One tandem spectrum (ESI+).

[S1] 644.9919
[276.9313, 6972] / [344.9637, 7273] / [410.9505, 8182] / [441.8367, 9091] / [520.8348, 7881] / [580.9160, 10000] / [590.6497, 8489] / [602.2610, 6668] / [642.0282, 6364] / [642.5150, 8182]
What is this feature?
Reads as inorganic or metal-containing ion. It comes off at 1.6 min.

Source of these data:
Organism: Homo sapiens
Acquired on: maXis impact HD
Study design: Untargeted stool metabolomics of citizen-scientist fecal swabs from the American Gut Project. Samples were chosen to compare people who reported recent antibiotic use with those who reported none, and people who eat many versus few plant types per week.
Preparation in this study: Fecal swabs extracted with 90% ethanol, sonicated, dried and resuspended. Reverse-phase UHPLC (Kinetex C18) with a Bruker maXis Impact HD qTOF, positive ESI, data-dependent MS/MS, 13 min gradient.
Material: stool (fecal swab)
Extract: 90% ethanol-water
Method: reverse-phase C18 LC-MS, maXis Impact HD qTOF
Dataset: American Gut Phase 1 - Metabolomics
